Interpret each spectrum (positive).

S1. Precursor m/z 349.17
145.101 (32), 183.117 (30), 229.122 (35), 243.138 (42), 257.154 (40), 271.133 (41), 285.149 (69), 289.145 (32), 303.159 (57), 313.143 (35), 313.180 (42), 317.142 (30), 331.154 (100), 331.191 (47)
Likely calcium adduct ion: CaC15H32NO3Cl+. (p = 0.51). Retention time: 385 s.

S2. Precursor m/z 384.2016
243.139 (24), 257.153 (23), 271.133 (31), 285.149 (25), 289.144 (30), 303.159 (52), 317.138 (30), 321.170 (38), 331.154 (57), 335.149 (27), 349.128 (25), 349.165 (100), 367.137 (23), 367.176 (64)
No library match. No formula scored well. Retention time: 394 s.

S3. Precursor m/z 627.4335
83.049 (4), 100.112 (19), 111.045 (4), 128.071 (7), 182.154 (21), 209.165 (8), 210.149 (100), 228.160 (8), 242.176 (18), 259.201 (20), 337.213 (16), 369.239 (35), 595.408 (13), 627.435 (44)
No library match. No formula scored well. Fragments with one fitting formula: 128.071 C6H10NO2+, 100.112 C6H14N+. Retention time: 401 s.

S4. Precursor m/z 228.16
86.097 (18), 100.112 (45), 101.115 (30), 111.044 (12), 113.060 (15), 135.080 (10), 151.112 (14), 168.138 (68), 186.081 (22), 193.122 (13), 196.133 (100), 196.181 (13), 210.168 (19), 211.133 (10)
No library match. No formula scored well. Fragments with one fitting formula: 168.138 C10H18NO+, 151.112 C10H15O+, 113.060 C6H9O2+, 111.044 C6H7O2+, 100.112 C6H14N+, 86.097 C5H12N+. Often a marker: 86.097 (leucine or isoleucine immonium); isomers are possible. Retention time: 383 s.

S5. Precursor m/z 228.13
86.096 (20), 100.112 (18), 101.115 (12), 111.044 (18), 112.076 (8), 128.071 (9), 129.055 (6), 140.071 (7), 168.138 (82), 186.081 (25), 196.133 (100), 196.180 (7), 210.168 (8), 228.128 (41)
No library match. No formula scored well. Fragments with one fitting formula: 168.138 C10H18NO+, 100.112 C6H14N+, 86.096 C5H12N+. Often a marker: 86.096 (leucine or isoleucine immonium); isomers are possible. Retention time: 382 s.

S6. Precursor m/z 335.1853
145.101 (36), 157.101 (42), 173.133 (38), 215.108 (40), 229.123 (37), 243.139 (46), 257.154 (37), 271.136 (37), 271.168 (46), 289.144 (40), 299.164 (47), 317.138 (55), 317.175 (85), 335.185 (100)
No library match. No formula scored well. Fragments with one fitting formula: 173.133 C13H17+, 157.101 C12H13+, 145.101 C11H13+. Retention time: 408 s.

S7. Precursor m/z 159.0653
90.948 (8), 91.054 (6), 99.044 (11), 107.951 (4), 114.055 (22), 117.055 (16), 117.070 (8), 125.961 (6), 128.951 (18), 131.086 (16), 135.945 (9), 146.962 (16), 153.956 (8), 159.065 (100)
Reads as inorganic or metal-containing ion. A better scan would help confirm this. (p = 0.78). Retention time: 392 s.

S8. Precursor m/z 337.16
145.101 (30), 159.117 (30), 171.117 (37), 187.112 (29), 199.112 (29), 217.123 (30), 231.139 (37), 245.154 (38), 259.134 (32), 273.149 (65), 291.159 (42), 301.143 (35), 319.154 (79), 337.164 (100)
Likely calcium adduct ion: CaC13H31NO4S+. (p = 0.57). Retention time: 398 s.

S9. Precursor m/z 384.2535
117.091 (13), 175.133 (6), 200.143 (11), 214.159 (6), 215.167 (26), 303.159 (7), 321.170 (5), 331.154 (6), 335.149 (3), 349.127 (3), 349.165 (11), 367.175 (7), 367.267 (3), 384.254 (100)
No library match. No formula scored well. Fragments with one fitting formula: 117.091 C6H13O2+. Retention time: 383 s.

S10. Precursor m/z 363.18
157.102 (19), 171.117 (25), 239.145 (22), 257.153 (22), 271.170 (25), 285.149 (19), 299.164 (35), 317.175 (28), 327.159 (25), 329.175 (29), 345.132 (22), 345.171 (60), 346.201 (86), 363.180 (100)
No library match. No formula scored well. Fragments with one fitting formula: 171.117 C13H15+, 157.102 C12H13+. Retention time: 393 s.

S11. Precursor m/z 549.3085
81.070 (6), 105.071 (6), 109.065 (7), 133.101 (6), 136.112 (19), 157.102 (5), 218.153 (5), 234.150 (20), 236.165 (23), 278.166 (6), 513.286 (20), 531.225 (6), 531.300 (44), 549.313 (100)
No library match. No formula scored well. Fragments with one fitting formula: 136.112 C9H14N+, 133.101 C10H13+, 109.065 C7H9O+, 81.070 C6H9+. Retention time: 385 s.

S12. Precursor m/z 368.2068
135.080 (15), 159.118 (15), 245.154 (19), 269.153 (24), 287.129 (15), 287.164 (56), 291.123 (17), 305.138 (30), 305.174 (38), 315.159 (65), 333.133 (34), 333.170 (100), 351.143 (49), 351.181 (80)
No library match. No formula scored well. Fragments with one fitting formula: 135.080 C9H11O+. Retention time: 390 s.

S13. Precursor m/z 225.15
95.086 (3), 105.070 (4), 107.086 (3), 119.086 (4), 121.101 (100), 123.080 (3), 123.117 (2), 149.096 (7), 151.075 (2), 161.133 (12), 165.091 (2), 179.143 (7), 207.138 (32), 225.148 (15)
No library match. No formula scored well. Fragments with one fitting formula: 161.133 C12H17+, 149.096 C10H13O+, 121.101 C9H13+. Retention time: 396 s.

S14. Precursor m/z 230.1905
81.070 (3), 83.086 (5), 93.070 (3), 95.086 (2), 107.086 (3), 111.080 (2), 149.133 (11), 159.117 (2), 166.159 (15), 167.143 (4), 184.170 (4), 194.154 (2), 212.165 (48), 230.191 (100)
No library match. No formula scored well. Fragments with one fitting formula: 149.133 C11H17+, 107.086 C8H11+, 93.070 C7H9+, 83.086 C6H11+, 81.070 C6H9+. Retention time: 395 s.

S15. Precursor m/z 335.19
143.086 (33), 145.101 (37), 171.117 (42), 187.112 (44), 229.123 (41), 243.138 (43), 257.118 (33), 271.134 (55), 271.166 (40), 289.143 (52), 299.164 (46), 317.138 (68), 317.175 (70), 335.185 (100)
Likely calcium adduct ion: CaC18H31O3+. (p = 0.65). Retention time: 400 s.

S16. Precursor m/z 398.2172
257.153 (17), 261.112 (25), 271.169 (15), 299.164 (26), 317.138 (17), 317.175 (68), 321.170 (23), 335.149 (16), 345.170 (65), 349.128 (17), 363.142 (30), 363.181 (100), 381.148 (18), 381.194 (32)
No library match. No formula scored well. Retention time: 391 s.

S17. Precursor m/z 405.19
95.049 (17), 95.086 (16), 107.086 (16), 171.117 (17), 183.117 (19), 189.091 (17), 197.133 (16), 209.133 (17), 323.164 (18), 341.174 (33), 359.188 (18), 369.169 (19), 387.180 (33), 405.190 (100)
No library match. No formula scored well. Fragments with one fitting formula: 171.117 C13H15+, 107.086 C8H11+, 95.086 C7H11+, 95.049 C6H7O+. Retention time: 404 s.

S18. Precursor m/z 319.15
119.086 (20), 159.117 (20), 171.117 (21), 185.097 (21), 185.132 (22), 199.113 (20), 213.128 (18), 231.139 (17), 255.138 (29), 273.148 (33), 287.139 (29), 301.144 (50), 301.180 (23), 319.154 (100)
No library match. No formula scored well. Fragments with one fitting formula: 119.086 C9H11+. Retention time: 388 s.

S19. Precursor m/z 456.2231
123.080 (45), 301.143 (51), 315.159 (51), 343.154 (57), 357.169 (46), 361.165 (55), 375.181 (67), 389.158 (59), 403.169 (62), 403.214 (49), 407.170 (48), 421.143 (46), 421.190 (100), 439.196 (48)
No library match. No formula scored well. Fragments with one fitting formula: 123.080 C8H11O+. Retention time: 403 s.

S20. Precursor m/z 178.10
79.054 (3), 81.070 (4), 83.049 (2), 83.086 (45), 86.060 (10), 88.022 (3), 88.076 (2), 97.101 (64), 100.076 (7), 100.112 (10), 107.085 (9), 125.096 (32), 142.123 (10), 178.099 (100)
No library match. No formula scored well. Fragments with one fitting formula: 142.123 C8H16NO+, 125.096 C8H13O+, 107.085 C8H11+, 100.112 C6H14N+, 100.076 C5H10NO+, 97.101 C7H13+, 86.060 C4H8NO+, 83.086 C6H11+. Retention time: 397 s.

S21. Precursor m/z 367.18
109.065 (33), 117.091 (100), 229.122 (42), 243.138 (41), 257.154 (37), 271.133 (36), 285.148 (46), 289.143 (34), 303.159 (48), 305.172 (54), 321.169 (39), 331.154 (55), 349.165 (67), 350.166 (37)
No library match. No formula scored well. Fragments with one fitting formula: 117.091 C6H13O2+, 109.065 C7H9O+. Retention time: 381 s.

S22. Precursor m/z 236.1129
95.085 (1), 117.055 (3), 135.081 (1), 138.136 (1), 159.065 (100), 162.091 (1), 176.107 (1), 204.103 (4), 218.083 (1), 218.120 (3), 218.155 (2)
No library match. No formula scored well. Fragments with one fitting formula: 159.065 C7H11O4+. Retention time: 387 s.

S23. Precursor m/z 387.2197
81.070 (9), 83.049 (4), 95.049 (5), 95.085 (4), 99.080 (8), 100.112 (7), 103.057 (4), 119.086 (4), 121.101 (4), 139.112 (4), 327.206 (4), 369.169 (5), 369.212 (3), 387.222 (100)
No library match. No formula scored well. Fragments with one fitting formula: 139.112 C9H15O+, 121.101 C9H13+, 119.086 C9H11+, 100.112 C6H14N+, 99.080 C6H11O+, 95.085 C7H11+, 95.049 C6H7O+, 83.049 C5H7O+, 81.070 C6H9+. Retention time: 390 s.

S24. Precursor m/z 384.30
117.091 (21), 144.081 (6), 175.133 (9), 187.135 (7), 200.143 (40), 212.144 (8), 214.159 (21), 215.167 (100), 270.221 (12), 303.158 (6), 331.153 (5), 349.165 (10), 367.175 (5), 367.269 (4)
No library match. No formula scored well. Fragments with one fitting formula: 144.081 C10H10N+, 117.091 C6H13O2+. Retention time: 382 s.

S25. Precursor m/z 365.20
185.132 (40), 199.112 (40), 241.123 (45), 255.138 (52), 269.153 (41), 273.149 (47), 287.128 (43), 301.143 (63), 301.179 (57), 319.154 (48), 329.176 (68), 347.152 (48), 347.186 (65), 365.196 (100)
Likely calcium adduct ion: CaC16H36NO3Cl+. (p = 0.65). Retention time: 395 s.

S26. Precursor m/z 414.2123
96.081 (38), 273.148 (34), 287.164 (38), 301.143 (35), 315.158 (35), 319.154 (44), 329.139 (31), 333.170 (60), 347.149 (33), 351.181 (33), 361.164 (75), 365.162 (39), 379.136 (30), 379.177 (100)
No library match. No formula scored well. Fragments with one fitting formula: 96.081 C6H10N+. Retention time: 396 s.

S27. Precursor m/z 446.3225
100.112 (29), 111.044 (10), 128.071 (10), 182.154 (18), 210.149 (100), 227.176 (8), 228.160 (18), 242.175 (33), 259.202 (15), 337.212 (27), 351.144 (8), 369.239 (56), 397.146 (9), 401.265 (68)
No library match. No formula scored well. Fragments with one fitting formula: 128.071 C6H10NO2+, 111.044 C6H7O2+, 100.112 C6H14N+. Retention time: 379 s.

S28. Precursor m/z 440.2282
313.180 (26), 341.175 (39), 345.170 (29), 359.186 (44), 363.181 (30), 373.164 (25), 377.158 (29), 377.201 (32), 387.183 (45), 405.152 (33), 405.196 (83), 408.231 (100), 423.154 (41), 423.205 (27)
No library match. No formula scored well. Retention time: 407 s.

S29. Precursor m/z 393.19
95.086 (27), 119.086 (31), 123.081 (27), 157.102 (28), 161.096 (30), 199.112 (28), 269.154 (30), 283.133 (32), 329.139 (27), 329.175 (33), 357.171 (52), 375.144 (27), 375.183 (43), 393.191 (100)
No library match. No formula scored well. Fragments with one fitting formula: 157.102 C12H13+, 123.081 C8H11O+, 119.086 C9H11+, 95.086 C7H11+. Retention time: 392 s.

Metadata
Source given for the study: environmental samples
Acquired on: Q Exactive
Material: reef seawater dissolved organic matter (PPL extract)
Extract: solid-phase extraction (PPL)
Setting: coral reef, Moorea
Dataset: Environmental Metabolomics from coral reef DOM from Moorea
